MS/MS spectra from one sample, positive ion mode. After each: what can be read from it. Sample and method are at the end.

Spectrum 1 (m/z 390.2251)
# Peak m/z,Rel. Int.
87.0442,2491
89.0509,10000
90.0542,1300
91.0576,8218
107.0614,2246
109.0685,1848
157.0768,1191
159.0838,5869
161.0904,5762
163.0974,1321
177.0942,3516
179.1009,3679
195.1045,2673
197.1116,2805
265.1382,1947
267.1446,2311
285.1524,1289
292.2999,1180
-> Best ion formula, uncertain: C20H33NNaO5+. This ion alone may not settle the call. Some main peaks are unassigned, so the spectrum may be mixed. RT = 6.3 min

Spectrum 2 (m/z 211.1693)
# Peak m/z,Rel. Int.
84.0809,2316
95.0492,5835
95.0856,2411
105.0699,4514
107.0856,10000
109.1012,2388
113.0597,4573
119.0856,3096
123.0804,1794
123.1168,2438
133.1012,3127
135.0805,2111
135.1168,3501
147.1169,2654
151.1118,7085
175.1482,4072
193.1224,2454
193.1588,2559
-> Losses from the precursor: H2O to 193.1588, 2 H2O to 175.1482. Small ions: 151.1118 C10H15O+, 135.1168 C10H15+, 123.1168 C9H15+, 123.0804 C8H11O+, 113.0597 C6H9O2+, 109.1012 C8H13+, 107.0856 C8H11+, 95.0856 C7H11+, 95.0492 C6H7O+. RT = 6.4 min

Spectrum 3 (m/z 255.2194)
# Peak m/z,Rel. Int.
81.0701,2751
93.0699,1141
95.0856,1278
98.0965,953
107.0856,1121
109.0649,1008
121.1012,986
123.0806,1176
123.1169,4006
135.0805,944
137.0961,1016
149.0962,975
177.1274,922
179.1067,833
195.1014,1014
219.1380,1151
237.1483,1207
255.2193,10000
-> Small ions: 98.0965 C6H12N+. RT = 6.5 min

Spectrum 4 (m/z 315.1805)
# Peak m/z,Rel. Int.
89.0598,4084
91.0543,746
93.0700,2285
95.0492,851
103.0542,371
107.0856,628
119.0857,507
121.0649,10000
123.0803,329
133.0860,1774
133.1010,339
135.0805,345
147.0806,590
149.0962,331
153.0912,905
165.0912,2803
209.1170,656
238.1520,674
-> [M+H]+ of C16H26O6; a weak lead is 2-[2-[2-[2-(2-phenoxyethoxy)ethoxy]ethoxy]ethoxy]ethanol, OCCOCCOCCOCCOCCOc1ccccc1 or something close to it. RT = 6.5 min.
Chance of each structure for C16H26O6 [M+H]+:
  2-[2-[2-[2-(2-phenoxyethoxy)ethoxy]ethoxy]ethoxy]ethanol, OCCOCCOCCOCCOCCOc1ccccc1, p=0.37
  2,5,8,11,14,17-hexaoxabicyclo[16.4.0]docosa-19,21-diene, C1=CC2OCCOCCOCCOCCOCCOC2C=C1, p=0.03
  none of these, p=0.60
Peak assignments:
  89.0598 C4H9O2+
  91.0543 C7H7+
  93.0700 C7H9+
  95.0492 C6H7O+
  107.0856 C8H11+
  119.0857 C9H11+
  121.0649 C8H9O+
  133.0860 C6H13O3+
  147.0806 C10H11O+
  153.0912 C9H13O2+
  165.0912 C10H13O2+
  209.1170 C12H17O3+

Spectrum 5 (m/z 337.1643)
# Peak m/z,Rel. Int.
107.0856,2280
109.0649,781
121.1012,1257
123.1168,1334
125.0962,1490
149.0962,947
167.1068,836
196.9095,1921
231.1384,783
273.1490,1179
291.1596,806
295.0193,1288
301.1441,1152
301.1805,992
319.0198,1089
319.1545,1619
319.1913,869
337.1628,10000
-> Losses from the precursor: H2O to 319.1545, 2 H2O to 301.1441, CH2O2 to 291.1596, CH2O2 + H2O to 273.1490. Small ions: 167.1068 C10H15O2+, 149.0962 C10H13O+, 125.0962 C8H13O+, 123.1168 C9H15+, 121.1012 C9H13+, 109.0649 C7H9O+, 107.0856 C8H11+. RT = 6.5 min

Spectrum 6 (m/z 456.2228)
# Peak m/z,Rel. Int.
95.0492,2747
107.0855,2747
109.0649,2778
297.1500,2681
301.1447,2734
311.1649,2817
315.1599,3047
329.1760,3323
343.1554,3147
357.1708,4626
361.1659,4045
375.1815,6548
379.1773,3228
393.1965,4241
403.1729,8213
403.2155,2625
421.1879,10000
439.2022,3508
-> C22H34NO9+; most likely C22H30O9 as [M+NH4]+. No structure assigned. RT = 6.5 min.
Peak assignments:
  95.0492 C6H7O+
  107.0855 C8H11+
  109.0649 C7H9O+
  311.1649 C20H23O3+
  315.1599 C19H23O4+
  357.1708 C21H25O5+ loss of CH9NO4
  375.1815 C21H27O6+ loss of CH7NO3

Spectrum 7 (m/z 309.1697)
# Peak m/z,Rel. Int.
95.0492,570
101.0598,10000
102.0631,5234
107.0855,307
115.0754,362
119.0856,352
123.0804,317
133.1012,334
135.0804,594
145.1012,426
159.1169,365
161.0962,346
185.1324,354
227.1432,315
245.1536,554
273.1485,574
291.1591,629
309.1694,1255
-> C17H25O5+; most likely C17H24O5 as [M+H]+. No structure assigned. RT = 6.5 min.
Peak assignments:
  95.0492 C6H7O+
  101.0598 C5H9O2+
  135.0804 C9H11O+
  145.1012 C11H13+
  245.1536 C16H21O2+ loss of CH2O2 + H2O
  273.1485 C17H21O3+ loss of 2 H2O
  291.1591 C17H23O4+ loss of H2O
  309.1694 precursor

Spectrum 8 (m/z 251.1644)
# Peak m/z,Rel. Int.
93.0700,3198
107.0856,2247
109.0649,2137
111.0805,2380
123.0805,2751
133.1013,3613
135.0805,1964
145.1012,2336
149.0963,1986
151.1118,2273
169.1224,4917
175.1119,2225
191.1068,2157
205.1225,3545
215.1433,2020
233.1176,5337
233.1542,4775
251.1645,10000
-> C15H23O3+; most likely C15H22O3 as [M+H]+. No structure assigned. RT = 6.6 min.
Peak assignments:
  93.0700 C7H9+
  107.0856 C8H11+
  109.0649 C7H9O+
  111.0805 C7H11O+
  123.0805 C8H11O+
  133.1013 C10H13+
  135.0805 C9H11O+
  145.1012 C11H13+
  149.0963 C10H13O+
  151.1118 C10H15O+
  169.1224 C10H17O2+ loss of C5H6O
  175.1119 C12H15O+ loss of C3H8O2
  191.1068 C12H15O2+ loss of C3H8O
  205.1225 C13H17O2+ loss of C2H6O
  215.1433 C15H19O+ loss of 2 H2O
  233.1542 C15H21O2+ loss of H2O
  251.1645 precursor

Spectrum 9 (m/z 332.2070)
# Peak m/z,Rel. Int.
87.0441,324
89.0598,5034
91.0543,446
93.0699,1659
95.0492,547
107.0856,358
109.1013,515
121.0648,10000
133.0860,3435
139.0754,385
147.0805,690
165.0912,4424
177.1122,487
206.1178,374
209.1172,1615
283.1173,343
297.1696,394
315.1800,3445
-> [M+NH4]+ of C16H26O6, probably 2-[2-[2-[2-(2-phenoxyethoxy)ethoxy]ethoxy]ethoxy]ethanol, OCCOCCOCCOCCOCCOc1ccccc1. Likely class: Phenol ethers. RT = 6.6 min.
Chance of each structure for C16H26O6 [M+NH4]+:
  2-[2-[2-[2-(2-phenoxyethoxy)ethoxy]ethoxy]ethoxy]ethanol, OCCOCCOCCOCCOCCOc1ccccc1, p=0.75
  none of these, p=0.25
Peak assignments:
  89.0598 C4H9O2+ (piece *CCOCCO)
  91.0543 C7H7+
  93.0699 C7H9+
  95.0492 C6H7O+ (piece *Oc1ccccc1)
  109.1013 C8H13+
  121.0648 C8H9O+ (piece *CCOc1ccccc1)
  133.0860 C6H13O3+ (piece *CCOCCOCCO)
  147.0805 C10H11O+
  165.0912 C10H13O2+ (piece *CCOCCOc1ccccc1)
  177.1122 C8H17O4+ (piece *CCOCCOCCOCCO)
  315.1800 C16H27O6+ loss of NH3

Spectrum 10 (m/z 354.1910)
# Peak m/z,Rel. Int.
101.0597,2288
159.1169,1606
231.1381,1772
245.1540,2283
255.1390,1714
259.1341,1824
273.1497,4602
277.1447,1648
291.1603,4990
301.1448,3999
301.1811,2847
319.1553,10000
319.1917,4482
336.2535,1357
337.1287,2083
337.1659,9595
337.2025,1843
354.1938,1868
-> C18H28NO6+; most likely C18H24O6 as [M+NH4]+. No structure assigned. RT = 6.6 min

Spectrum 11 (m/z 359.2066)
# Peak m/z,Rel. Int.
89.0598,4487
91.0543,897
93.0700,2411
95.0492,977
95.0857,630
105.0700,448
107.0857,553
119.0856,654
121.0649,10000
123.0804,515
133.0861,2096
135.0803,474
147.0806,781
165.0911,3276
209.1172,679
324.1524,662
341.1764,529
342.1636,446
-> Tentatively OCCOCCOCCOCCOCCOCCOc1ccccc1 (C18H30O7, [M+H]+). Likely class: Phenol ethers. RT = 6.7 min.
Chance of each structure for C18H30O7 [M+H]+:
  OCCOCCOCCOCCOCCOCCOc1ccccc1, p=0.64
  none of these, p=0.36
Peak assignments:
  89.0598 C4H9O2+
  91.0543 C7H7+
  93.0700 C7H9+
  95.0492 C6H7O+
  95.0857 C7H11+
  105.0700 C8H9+
  107.0857 C8H11+
  119.0856 C9H11+
  121.0649 C8H9O+
  123.0804 C8H11O+
  133.0861 C6H13O3+
  135.0803 C9H11O+
  147.0806 C10H11O+
  165.0911 C10H13O2+
  209.1172 C12H17O3+

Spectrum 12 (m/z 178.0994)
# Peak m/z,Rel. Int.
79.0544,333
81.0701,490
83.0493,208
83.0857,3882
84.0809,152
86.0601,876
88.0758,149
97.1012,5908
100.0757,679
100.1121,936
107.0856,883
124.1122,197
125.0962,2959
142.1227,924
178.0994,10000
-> Tentatively 8-chlorooctanamide, NC(=O)CCCCCCCCl (C8H16ClNO, [M+H]+). Likely class: Fatty Acyls. RT = 6.7 min.
Chance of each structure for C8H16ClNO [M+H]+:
  8-chlorooctanamide, NC(=O)CCCCCCCCl, p=0.64
  none of these, p=0.36
Peak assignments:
  79.0544 C6H7+ loss of C2H10ClNO
  81.0701 C6H9+ loss of C2H8ClNO
  83.0857 C6H11+ loss of C2H6ClNO
  86.0601 C4H8NO+ loss of C4H9Cl
  97.1012 C7H13+ loss of CH4ClNO
  100.0757 C5H10NO+ loss of C3H7Cl
  100.1121 C6H14N+ loss of C2H3ClO
  142.1227 C8H16NO+ loss of HCl
  178.0994 precursor

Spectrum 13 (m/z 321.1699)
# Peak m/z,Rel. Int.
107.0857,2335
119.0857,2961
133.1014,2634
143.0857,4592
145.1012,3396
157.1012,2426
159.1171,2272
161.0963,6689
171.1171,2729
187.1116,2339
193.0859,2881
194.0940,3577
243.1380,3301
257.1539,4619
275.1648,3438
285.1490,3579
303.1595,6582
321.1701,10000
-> C18H25O5+; most likely C18H24O5 as [M+H]+. No structure assigned. RT = 6.7 min.
Peak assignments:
  107.0857 C8H11+
  119.0857 C9H11+
  133.1014 C10H13+
  143.0857 C11H11+
  145.1012 C11H13+
  157.1012 C12H13+
  159.1171 C12H15+
  161.0963 C11H13O+
  171.1171 C13H15+
  187.1116 C13H15O+
  193.0859 C11H13O3+
  194.0940 C11H14O3+•
  243.1380 C16H19O2+ loss of C2H6O3
  257.1539 C17H21O2+ loss of CH2O2 + H2O
  275.1648 C17H23O3+ loss of CH2O2
  285.1490 C18H21O3+ loss of 2 H2O
  303.1595 C18H23O4+ loss of H2O
  321.1701 precursor

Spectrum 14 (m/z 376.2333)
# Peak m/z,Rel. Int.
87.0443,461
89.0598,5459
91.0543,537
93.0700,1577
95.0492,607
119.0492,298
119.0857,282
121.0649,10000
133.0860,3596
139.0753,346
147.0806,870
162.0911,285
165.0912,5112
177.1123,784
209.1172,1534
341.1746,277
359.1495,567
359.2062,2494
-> [M+NH4]+ of C18H30O7, probably OCCOCCOCCOCCOCCOCCOc1ccccc1. Likely class: Phenol ethers. RT = 6.8 min.
Chance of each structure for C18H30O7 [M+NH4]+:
  OCCOCCOCCOCCOCCOCCOc1ccccc1, p=0.77
  none of these, p=0.23
Peak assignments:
  87.0443 C4H7O2+
  89.0598 C4H9O2+ (piece *CCOCCO)
  91.0543 C7H7+
  93.0700 C7H9+
  95.0492 C6H7O+ (piece *Oc1ccccc1)
  121.0649 C8H9O+ (piece *CCOc1ccccc1)
  133.0860 C6H13O3+ (piece *CCOCCOCCO)
  147.0806 C10H11O+
  165.0912 C10H13O2+ (piece *CCOCCOc1ccccc1)
  177.1123 C8H17O4+ (piece *CCOCCOCCOCCO)
  359.2062 C18H31O7+ loss of NH3

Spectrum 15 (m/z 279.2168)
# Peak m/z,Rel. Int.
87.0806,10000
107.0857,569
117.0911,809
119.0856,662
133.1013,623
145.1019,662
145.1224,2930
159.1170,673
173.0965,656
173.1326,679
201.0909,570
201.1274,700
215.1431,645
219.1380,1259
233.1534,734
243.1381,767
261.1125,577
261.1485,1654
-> [M+H]+ of C14H30O5; a weak lead is CCOCC(C)OCC(C)OCC(C)OCC(C)O or something close to it. Likely class: Organooxygen compounds. RT = 6.8 min.
Chance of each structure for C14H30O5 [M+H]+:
  CCOCC(C)OCC(C)OCC(C)OCC(C)O, p=0.37
  2-[2-[2-(2-ethoxypropoxy)propoxy]propoxy]propan-1-ol, CCOC(C)COC(C)COC(C)COC(C)CO, p=0.11
  none of these, p=0.52
Peak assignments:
  87.0806 C5H11O+
  107.0857 C8H11+
  117.0911 C6H13O2+
  119.0856 C9H11+
  133.1013 C10H13+
  145.1019 C11H13+
  145.1224 C8H17O2+

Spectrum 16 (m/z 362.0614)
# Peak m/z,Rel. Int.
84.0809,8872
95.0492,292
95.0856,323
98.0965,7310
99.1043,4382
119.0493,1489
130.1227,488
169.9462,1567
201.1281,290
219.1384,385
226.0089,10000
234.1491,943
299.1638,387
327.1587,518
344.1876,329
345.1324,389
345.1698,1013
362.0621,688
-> Small ions: 98.0965 C6H12N+, 84.0809 C5H10N+. Tentative formulas, best first: C18H17ClNO3S+, score 0.33. RT = 6.8 min

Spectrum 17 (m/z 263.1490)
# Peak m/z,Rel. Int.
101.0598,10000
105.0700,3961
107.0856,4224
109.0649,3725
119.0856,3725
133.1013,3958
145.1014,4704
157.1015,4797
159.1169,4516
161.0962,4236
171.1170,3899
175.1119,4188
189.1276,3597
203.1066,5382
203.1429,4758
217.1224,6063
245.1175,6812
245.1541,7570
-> C12H23O6+; most likely C12H22O6 as [M+H]+. No structure assigned. A better scan would help confirm this. RT = 6.8 min.
Peak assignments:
  101.0598 C5H9O2+
  105.0700 C8H9+
  107.0856 C8H11+
  109.0649 C7H9O+
  119.0856 C9H11+
  133.1013 C10H13+
  145.1014 C11H13+
  161.0962 C11H13O+

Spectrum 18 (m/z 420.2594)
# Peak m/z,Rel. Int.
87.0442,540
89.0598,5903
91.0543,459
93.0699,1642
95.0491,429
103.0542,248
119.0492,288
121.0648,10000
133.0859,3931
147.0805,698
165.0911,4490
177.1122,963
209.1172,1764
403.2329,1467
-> [M+NH4]+ of C20H34O8, probably OCCOCCOCCOCCOCCOCCOCCOc1ccccc1. Likely class: Phenol ethers. RT = 6.8 min.
Chance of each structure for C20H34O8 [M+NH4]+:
  OCCOCCOCCOCCOCCOCCOCCOc1ccccc1, p=0.78
  none of these, p=0.22
Peak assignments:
  87.0442 C4H7O2+
  89.0598 C4H9O2+ (piece *CCOCCO)
  91.0543 C7H7+
  93.0699 C7H9+
  95.0491 C6H7O+ (piece *Oc1ccccc1)
  121.0648 C8H9O+ (piece *CCOc1ccccc1)
  133.0859 C6H13O3+ (piece *CCOCCOCCO)
  147.0805 C10H11O+
  165.0911 C10H13O2+ (piece *CCOCCOc1ccccc1)
  177.1122 C8H17O4+ (piece *CCOCCOCCOCCO)
  209.1172 C12H17O3+ (piece *CCOCCOCCOc1ccccc1)
  403.2329 C20H35O8+ loss of NH3

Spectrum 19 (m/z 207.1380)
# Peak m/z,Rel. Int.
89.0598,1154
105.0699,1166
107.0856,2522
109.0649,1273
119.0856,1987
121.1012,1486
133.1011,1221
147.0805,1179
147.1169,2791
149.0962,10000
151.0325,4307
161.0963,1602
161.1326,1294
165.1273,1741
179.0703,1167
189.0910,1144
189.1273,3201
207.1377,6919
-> C13H19O2+; most likely C13H18O2 as [M+H]+. No structure assigned. RT = 6.9 min.
Chance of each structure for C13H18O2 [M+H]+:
  4-Oxo-b-ionone, CC(=O)C=CC1=C(C)C(=O)CCC1(C)C, p=0.07
  CC1=CCC2(O1)C(C)=CC(=O)CC2(C)C, p=0.06
  3,5,5-trimethyl-4-[(E)-3-oxobut-1-enyl]cyclohex-3-en-1-one, CC(=O)C=CC1=C(C)CC(=O)CC1(C)C, p=0.05
  none of these, p=0.82
Peak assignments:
  105.0699 C8H9+
  107.0856 C8H11+
  109.0649 C7H9O+ loss of C6H10O
  119.0856 C9H11+ loss of C4H8O2
  121.1012 C9H13+ loss of C4H6O2
  133.1011 C10H13+ loss of C3H6O2
  147.0805 C10H11O+ loss of C3H8O
  147.1169 C11H15+ loss of C2H4O2
  149.0962 C10H13O+ loss of C3H6O
  161.0963 C11H13O+ loss of C2H6O
  161.1326 C12H17+ loss of CH2O2
  165.1273 C11H17O+ loss of C2H2O
  189.1273 C13H17O+ loss of H2O
  207.1377 precursor

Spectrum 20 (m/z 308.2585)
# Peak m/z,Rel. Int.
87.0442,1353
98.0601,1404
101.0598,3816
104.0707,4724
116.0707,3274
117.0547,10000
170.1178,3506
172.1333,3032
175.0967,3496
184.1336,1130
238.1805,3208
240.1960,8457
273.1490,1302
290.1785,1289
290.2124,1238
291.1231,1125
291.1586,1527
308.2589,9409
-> The ion is C19H34NO2+. A better scan would help confirm this. RT = 6.9 min.
Peak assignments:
  87.0442 C4H7O2+
  98.0601 C5H8NO+
  101.0598 C5H9O2+
  104.0707 C4H10NO2+
  116.0707 C5H10NO2+
  170.1178 C9H16NO2+
  172.1333 C9H18NO2+
  184.1336 C10H18NO2+
  238.1805 C14H24NO2+ loss of C5H10
  240.1960 C14H26NO2+ loss of C5H8
  308.2589 precursor

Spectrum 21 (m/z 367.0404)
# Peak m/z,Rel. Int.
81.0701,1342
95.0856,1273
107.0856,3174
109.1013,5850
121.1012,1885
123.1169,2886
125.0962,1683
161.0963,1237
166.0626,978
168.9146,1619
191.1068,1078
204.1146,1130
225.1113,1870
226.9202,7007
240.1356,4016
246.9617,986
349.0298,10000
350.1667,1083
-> Losses from the precursor: H2O to 349.0298. Small ions: 125.0962 C8H13O+, 123.1169 C9H15+, 121.1012 C9H13+, 109.1013 C8H13+, 107.0856 C8H11+, 95.0856 C7H11+, 81.0701 C6H9+. Tentative formulas, best first: C14H16BrN4O3+, score 0.17. RT = 6.9 min

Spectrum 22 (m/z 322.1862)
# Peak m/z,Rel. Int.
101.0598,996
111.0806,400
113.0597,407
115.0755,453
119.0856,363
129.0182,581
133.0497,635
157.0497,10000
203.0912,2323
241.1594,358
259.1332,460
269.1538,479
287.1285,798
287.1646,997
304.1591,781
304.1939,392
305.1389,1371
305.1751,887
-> C14H28NO7+; most likely C14H24O7 as [M+NH4]+. No structure assigned. RT = 6.9 min.
Peak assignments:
  101.0598 C5H9O2+
  111.0806 C7H11O+
  113.0597 C6H9O2+
  115.0755 C6H11O2+
  129.0182 C5H5O4+
  133.0497 C5H9O4+
  157.0497 C7H9O4+
  203.0912 C9H15O5+

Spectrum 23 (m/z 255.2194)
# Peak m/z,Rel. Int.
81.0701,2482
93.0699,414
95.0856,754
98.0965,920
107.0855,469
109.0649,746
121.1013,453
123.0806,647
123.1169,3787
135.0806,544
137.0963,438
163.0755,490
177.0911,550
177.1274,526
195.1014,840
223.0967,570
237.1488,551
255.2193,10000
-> Small ions: 98.0965 C6H12N+. RT = 6.9 min

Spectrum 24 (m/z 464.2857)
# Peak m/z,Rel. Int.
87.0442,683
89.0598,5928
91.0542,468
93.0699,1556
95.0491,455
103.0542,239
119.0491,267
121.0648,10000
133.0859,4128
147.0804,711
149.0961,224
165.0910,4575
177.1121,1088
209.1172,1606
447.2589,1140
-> Tentatively OCCOCCOCCOCCOCCOCCOCCOCCOc1ccccc1 (C22H38O9, [M+NH4]+). Likely class: Phenol ethers. RT = 7.0 min.
Chance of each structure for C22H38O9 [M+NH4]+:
  OCCOCCOCCOCCOCCOCCOCCOCCOc1ccccc1, p=0.68
  none of these, p=0.32
Peak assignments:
  87.0442 C4H7O2+
  89.0598 C4H9O2+
  91.0542 C7H7+
  93.0699 C7H9+
  95.0491 C6H7O+
  121.0648 C8H9O+
  133.0859 C6H13O3+
  147.0804 C10H11O+
  165.0910 C10H13O2+
  177.1121 C8H17O4+
  209.1172 C12H17O3+
  447.2589 C22H39O9+ loss of NH3

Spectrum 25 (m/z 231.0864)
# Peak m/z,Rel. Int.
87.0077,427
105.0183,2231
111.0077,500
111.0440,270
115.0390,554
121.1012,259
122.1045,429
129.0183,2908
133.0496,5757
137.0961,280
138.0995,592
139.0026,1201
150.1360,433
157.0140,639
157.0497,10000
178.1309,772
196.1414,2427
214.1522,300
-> C10H15O6+; most likely C10H14O6 as [M+H]+. No structure assigned. RT = 7.0 min.
Chance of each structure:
  5-ethoxy-3-ethoxycarbonyl-3-hydroxy-5-oxopentanoic acid, CCOC(=O)CC(O)(CC(=O)O)C(=O)OCC as [M+H-H2O]+, p=0.07
  CCOC(=O)CC(=O)CC(=O)C(=O)OCC as [M+H]+ (in silico), p=0.06
  CCOC(=O)CC(O)(CC(=O)OCC)C(=O)O as [M+H-H2O]+, p=0.05
  none of these, p=0.82
Peak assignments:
  87.0077 C3H3O3+
  105.0183 C3H5O4+
  111.0077 C5H3O3+
  115.0390 C5H7O3+
  129.0183 C5H5O4+
  133.0496 C5H9O4+ loss of C5H6O2
  157.0140 C6H5O5+ loss of C4H10O
  157.0497 C7H9O4+ loss of C3H6O2

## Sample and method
Source given for the study: environmental samples
Mass spectrometer: Q Exactive
Study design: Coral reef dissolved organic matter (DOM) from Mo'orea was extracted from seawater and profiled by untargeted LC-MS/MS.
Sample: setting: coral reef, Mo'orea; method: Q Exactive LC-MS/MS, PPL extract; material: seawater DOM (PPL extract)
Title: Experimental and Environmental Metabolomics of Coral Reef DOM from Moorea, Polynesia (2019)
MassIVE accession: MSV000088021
